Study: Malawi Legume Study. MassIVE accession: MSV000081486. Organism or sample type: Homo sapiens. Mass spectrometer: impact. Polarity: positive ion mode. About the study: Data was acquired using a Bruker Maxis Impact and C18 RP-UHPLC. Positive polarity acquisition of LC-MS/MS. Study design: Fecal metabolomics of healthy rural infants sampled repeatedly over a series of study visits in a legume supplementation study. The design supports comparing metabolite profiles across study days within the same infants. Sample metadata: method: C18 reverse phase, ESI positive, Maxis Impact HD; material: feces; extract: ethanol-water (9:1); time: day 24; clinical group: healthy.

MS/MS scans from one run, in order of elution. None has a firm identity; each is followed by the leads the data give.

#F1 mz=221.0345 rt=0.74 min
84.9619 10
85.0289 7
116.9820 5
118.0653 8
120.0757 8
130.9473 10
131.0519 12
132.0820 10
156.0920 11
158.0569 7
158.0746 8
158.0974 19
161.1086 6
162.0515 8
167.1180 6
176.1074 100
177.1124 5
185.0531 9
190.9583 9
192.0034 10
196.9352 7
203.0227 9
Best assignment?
Fragments with one fitting formula: 85.0289 C4H5O2+.

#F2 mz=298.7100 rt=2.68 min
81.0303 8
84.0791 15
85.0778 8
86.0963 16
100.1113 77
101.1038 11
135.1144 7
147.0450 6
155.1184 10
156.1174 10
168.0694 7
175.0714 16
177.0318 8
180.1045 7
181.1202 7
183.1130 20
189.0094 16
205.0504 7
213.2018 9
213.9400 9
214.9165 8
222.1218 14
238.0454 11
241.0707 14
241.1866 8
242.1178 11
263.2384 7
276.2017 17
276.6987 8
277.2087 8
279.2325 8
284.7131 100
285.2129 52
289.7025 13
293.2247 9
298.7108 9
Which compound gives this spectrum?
Fragments with one fitting formula: 86.0963 C5H12N+. Commonly read as 86.0963 (leucine or isoleucine immonium), though other structures fit.

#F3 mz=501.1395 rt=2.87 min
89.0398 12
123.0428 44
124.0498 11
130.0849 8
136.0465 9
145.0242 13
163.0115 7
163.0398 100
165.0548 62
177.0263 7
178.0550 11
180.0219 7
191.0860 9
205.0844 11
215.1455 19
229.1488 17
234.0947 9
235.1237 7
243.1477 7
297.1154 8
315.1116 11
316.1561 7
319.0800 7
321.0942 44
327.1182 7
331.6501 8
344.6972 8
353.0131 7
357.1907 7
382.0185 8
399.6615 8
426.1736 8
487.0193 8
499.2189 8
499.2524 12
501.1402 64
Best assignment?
Composition C25H25O11+; not identified further.

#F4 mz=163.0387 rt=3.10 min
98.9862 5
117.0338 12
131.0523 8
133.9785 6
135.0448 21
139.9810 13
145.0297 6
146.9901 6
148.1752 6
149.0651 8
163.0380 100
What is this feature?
Composition C9H7O3+; not identified further.

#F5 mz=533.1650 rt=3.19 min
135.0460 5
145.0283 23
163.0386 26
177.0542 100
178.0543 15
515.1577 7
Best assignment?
Likely formula C26H28O12 ([M+H]+, ion C26H29O12+). A better scan would help confirm this.
Annotated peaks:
145.0283 C9H5O2+
163.0386 C9H7O3+
177.0542 C10H9O3+

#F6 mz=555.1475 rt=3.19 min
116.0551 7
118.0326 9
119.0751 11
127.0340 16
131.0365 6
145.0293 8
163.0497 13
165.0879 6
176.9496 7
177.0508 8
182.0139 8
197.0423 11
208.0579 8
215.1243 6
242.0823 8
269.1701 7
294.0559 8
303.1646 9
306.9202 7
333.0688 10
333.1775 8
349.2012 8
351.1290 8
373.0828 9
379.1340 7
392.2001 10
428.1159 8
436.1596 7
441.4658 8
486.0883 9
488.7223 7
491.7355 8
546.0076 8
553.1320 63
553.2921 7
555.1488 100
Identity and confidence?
Best ion formula, uncertain: C26H28NaO12+. This ion alone may not settle the call.

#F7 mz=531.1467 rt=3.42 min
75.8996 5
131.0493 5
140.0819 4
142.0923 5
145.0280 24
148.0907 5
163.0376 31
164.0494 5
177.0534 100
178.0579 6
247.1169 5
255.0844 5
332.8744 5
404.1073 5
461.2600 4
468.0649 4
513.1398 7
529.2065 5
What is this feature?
Best ion formula, uncertain: C24H28NaO12+. A better scan would help confirm this.

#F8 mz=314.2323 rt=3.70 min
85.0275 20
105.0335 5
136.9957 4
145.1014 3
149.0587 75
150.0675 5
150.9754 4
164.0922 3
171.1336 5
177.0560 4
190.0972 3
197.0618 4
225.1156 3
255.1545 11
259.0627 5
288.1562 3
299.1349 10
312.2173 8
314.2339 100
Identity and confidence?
Best ion formula, uncertain: C17H32NO4+. A better scan would help confirm this.

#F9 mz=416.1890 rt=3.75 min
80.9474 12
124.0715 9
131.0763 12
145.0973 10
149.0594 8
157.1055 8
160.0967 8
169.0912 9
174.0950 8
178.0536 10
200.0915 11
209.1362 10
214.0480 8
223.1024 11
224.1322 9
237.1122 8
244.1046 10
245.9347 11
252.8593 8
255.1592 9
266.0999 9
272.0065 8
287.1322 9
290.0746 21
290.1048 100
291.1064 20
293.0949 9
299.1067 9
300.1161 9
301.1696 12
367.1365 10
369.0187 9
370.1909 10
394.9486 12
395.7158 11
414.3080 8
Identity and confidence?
Fragments with one fitting formula: 160.0967 C7H14NO3+, 145.0973 C6H13N2O2+.

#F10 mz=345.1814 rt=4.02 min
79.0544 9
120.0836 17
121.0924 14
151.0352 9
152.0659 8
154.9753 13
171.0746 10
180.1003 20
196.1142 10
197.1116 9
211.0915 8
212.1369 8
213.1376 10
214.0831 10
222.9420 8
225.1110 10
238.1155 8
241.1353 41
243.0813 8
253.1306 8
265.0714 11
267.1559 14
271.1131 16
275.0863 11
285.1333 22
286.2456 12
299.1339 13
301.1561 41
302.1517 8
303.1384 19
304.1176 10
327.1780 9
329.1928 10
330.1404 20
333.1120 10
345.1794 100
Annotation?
Fragments with one fitting formula: 79.0544 C6H7+.

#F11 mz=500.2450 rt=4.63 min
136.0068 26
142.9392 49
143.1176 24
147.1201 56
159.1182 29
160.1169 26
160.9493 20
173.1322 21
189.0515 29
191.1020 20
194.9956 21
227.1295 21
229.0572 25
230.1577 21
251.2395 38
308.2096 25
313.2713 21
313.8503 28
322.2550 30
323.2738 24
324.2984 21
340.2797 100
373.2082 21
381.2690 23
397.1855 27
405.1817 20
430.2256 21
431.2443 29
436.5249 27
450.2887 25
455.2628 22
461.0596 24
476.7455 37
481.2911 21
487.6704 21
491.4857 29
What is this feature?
Fragments with one fitting formula: 173.1322 C13H17+, 143.1176 C7H15N2O+.

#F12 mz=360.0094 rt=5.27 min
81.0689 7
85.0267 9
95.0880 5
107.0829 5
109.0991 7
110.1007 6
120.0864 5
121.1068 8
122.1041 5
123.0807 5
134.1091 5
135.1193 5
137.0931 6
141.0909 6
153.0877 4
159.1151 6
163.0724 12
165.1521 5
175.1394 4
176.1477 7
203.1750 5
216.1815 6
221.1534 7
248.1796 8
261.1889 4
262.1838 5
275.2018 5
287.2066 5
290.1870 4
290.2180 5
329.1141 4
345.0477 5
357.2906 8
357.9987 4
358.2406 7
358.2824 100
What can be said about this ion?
Best ion formula, uncertain: C13H11N3NaO4S2+. A better scan would help confirm this. Some main peaks are unassigned, so the spectrum may be mixed.

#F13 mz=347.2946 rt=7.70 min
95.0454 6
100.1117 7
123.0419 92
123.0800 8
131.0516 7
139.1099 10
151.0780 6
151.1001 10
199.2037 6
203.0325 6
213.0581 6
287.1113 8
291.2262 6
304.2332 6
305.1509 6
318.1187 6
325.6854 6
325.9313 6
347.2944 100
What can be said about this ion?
Composition C23H39O2+; not identified further. A better scan would help confirm this.

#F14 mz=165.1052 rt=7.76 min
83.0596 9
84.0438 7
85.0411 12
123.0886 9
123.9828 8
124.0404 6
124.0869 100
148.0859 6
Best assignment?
Unknown.

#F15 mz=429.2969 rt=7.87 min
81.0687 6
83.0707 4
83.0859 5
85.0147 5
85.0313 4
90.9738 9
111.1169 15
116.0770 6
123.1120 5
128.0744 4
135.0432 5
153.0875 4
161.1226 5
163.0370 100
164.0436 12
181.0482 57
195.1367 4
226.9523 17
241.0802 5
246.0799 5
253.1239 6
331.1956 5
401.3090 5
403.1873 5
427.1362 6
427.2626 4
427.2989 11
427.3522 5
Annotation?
Fragments with one fitting formula: 111.1169 C8H15+, 83.0859 C6H11+.

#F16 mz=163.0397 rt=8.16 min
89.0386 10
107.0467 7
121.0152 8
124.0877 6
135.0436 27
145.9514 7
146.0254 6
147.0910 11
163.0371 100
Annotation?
Neutral losses: C2H2O3 to 89.0386. Fragments with one fitting formula: 89.0386 C7H5+.
